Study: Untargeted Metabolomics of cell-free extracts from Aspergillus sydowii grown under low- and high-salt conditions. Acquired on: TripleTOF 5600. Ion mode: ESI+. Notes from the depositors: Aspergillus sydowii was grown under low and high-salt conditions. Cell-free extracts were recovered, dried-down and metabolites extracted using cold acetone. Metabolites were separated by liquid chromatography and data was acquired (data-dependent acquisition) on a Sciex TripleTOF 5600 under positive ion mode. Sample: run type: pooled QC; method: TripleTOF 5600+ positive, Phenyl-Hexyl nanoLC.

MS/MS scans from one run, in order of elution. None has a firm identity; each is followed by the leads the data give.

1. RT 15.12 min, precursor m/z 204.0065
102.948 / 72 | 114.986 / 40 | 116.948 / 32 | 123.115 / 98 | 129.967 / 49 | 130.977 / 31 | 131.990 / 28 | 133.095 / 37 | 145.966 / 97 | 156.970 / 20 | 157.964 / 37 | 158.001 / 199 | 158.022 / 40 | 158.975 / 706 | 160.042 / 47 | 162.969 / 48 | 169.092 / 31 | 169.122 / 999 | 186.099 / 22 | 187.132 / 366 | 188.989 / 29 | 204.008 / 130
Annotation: Reads as inorganic or metal-containing ion. This scan alone may not settle the call.

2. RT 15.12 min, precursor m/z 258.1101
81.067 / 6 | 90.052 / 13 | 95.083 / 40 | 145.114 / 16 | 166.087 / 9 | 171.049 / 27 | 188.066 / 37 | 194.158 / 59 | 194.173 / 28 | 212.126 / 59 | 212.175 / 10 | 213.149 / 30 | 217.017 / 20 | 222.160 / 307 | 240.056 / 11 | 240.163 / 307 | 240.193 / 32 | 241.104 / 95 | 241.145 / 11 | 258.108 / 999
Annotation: Best ion formula, uncertain: C13H17NNaO3+. This ion alone may not settle the call.

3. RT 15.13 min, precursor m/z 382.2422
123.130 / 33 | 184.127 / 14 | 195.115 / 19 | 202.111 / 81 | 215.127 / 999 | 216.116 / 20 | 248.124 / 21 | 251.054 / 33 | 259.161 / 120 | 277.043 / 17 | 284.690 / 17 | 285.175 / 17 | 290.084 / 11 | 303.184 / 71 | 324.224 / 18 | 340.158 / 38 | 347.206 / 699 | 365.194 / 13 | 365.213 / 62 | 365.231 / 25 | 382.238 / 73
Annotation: Composition C17H36NO8+; not identified further. This ion alone may not settle the call. Some main peaks are unassigned, so the spectrum may be mixed.

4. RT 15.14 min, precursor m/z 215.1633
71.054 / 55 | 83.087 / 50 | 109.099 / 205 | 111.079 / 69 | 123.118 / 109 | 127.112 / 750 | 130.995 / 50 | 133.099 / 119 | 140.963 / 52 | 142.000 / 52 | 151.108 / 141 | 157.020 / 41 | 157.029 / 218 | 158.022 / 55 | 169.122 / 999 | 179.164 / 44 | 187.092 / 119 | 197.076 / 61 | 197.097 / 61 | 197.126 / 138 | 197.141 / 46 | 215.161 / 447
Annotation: Best ion formula, uncertain: C12H23O3+.
Peak formulas, by exact mass: m/z 169.122 C10H17O2+ (C2H6O lost); m/z 127.112 C8H15O+ (C4H8O2 lost); m/z 111.079 C7H11O+; m/z 83.087 C6H11+

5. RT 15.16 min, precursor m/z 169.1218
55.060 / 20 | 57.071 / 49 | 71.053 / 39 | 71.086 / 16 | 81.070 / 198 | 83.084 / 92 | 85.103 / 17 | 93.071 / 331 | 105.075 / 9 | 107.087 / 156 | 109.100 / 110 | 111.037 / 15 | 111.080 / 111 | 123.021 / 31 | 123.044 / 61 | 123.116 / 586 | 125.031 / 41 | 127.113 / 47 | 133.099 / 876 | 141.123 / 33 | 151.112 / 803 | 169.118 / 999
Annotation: Mass differences fit H2O to 151.112, CH2O2 to 123.116. Fragments with one fitting formula: 107.087 C8H11+, 81.070 C6H9+.

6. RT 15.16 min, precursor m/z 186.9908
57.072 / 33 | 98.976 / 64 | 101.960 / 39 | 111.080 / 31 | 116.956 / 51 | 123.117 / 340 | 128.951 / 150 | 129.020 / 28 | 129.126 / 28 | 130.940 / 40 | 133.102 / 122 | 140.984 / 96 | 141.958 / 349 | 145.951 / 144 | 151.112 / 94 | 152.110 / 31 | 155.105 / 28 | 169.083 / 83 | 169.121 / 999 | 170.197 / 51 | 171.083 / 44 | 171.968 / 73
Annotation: Reads as inorganic or metal-containing ion. This scan alone may not settle the call.

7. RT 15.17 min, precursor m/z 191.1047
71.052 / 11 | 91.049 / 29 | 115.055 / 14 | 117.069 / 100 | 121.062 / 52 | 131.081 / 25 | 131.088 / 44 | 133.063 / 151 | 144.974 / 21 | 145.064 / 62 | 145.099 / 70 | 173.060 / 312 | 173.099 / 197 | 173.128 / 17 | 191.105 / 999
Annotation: Best ion formula, uncertain: C10H16NaO2+. This ion alone may not settle the call.

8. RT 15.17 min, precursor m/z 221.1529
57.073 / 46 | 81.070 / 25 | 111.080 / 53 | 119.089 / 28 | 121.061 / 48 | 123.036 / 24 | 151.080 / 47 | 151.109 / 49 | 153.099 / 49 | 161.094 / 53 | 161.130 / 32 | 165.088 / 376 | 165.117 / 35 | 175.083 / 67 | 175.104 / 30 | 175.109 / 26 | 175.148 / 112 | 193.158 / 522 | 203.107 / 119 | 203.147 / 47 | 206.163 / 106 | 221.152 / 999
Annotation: Composition C14H21O2+; not identified further. This scan alone may not settle the call.

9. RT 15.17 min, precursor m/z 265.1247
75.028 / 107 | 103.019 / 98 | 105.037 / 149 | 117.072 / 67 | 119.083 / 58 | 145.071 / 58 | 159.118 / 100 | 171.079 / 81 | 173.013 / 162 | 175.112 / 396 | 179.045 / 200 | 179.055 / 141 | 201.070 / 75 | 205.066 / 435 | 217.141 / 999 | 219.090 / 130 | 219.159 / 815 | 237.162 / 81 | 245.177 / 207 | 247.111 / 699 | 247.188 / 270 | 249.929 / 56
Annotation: Fragments with one fitting formula: 159.118 C12H15+.

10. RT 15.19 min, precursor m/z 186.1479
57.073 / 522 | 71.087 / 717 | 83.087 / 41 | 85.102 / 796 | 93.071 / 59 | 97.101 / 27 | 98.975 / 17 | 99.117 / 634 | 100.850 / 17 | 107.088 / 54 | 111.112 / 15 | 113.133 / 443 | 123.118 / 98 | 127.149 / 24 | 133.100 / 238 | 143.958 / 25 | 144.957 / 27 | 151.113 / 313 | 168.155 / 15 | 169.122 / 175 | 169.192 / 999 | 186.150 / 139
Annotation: Composition C10H20NO2+; not identified further.
Peak formulas, by exact mass: m/z 186.150 C10H20NO2+ (precursor); m/z 169.122 C10H17O2+ (NH3 lost); m/z 151.113 C10H15O+ (H2O + NH3 lost); m/z 133.100 C10H13+ (2 H2O + NH3 lost); m/z 113.133 C8H17+ (C2H3NO2 lost); m/z 99.117 C7H15+ (C3H5NO2 lost); m/z 93.071 C7H9+ (C3H11NO2 lost); m/z 85.102 C6H13+; m/z 83.087 C6H11+

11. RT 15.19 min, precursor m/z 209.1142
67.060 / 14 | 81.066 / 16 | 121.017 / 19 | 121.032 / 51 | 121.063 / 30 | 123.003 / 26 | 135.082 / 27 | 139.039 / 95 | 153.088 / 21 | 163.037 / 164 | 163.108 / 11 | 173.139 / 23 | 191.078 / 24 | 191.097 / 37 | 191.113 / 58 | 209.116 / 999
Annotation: Composition C10H18NaO3+; not identified further. This ion alone may not settle the call.

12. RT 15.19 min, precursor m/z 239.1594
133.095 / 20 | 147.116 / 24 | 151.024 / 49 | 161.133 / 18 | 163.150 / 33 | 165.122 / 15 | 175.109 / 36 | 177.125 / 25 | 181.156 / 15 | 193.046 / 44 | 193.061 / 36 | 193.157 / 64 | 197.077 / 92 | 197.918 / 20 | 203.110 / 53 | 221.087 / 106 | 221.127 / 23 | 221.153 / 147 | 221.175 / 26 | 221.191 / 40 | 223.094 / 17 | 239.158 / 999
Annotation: Fragments with one fitting formula: 165.122 C6H17N2O3+, 161.133 C12H17+.

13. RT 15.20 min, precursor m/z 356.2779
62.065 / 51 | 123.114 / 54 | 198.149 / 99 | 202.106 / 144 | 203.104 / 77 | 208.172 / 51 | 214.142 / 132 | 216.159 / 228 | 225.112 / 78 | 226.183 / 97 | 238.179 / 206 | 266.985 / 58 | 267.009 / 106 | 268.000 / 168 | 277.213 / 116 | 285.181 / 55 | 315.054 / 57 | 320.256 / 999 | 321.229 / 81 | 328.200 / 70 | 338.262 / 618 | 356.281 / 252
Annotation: Best ion formula, uncertain: C20H38NO4+.
Peak formulas, by exact mass: m/z 356.281 C20H38NO4+ (precursor); m/z 320.256 C20H34NO2+ (2 H2O lost); m/z 238.179 C14H24NO2+; m/z 216.159 C11H22NO3+; m/z 202.106 C9H16NO4+; m/z 198.149 C11H20NO2+

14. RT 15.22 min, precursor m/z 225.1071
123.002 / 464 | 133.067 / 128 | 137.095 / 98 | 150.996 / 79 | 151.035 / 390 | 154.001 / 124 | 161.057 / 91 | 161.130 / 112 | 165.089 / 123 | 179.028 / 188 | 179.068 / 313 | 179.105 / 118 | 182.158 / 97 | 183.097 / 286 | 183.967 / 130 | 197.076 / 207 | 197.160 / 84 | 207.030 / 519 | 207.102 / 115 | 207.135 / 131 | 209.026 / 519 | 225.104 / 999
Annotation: Mass differences fit C2H4 to 197.076, C2H2O to 183.097.

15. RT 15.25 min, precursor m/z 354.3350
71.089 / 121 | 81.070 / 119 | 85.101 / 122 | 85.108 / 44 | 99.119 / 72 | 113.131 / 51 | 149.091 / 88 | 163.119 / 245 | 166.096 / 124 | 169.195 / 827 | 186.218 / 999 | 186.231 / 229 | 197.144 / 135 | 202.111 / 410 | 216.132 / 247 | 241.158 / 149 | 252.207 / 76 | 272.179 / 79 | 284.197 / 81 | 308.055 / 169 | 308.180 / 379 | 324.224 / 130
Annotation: Best ion formula, uncertain: C22H44NO2+. Some main peaks are unassigned, so the spectrum may be mixed.

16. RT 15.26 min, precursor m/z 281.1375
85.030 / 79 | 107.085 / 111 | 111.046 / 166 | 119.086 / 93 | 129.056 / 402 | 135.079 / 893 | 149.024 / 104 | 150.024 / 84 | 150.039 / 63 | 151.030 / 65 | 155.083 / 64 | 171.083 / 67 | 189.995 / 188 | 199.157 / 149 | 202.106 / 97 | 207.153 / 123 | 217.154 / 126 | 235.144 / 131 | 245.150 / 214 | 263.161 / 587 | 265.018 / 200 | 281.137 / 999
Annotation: C15H21O5+; most likely C15H20O5 as [M+H]+. No structure assigned.

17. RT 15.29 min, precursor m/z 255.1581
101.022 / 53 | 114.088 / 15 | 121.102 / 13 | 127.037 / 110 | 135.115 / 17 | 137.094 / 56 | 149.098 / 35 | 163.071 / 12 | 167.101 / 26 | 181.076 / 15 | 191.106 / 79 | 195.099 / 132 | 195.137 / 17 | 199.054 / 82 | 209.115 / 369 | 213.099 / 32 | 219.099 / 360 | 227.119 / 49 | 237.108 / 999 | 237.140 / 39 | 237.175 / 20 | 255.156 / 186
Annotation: Composition C14H23O4+; not identified further. This scan alone may not settle the call. Some main peaks are unassigned, so the spectrum may be mixed.

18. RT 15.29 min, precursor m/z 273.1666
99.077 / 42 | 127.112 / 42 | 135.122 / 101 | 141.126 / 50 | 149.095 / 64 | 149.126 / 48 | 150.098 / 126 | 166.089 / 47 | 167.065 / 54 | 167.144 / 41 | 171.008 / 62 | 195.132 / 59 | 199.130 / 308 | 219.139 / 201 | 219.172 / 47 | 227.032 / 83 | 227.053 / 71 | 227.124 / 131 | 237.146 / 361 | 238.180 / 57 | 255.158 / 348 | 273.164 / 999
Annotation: Mass differences fit H2O to 255.158, 2 H2O to 237.146, C2H6O to 227.124, C5H8O4 to 141.126.

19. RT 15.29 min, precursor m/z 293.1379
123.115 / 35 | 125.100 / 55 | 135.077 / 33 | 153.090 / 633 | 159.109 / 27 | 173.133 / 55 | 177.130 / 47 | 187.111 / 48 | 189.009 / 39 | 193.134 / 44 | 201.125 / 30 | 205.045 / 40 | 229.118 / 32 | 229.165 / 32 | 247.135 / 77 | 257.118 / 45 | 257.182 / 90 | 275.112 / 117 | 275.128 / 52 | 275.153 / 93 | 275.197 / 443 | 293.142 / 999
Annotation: Mass differences fit CH2O2 to 247.135. Fragments with one fitting formula: 173.133 C13H17+.

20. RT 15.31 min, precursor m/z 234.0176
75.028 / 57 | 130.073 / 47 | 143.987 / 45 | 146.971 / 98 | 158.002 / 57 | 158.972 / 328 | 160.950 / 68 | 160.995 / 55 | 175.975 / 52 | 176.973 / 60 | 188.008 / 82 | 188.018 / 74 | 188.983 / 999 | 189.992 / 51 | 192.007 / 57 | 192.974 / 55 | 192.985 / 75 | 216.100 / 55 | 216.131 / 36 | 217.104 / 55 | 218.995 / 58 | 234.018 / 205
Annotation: Reads as inorganic or metal-containing ion.

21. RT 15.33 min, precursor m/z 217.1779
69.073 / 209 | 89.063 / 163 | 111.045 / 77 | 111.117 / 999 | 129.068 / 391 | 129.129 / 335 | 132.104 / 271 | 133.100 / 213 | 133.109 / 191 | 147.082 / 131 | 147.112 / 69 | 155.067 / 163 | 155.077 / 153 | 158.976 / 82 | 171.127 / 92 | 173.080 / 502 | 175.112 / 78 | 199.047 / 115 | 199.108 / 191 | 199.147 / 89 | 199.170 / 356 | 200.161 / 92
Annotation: Composition C12H25O3+; not identified further. This scan alone may not settle the call.

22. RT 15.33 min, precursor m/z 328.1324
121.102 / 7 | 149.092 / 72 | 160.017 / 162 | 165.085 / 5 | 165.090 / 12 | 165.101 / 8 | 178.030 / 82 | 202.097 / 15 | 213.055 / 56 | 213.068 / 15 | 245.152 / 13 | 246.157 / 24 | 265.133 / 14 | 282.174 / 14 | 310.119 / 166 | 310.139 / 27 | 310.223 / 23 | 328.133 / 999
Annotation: Ranked ion formulas (unconfirmed): C14H22N3O4S+, score 0.26.
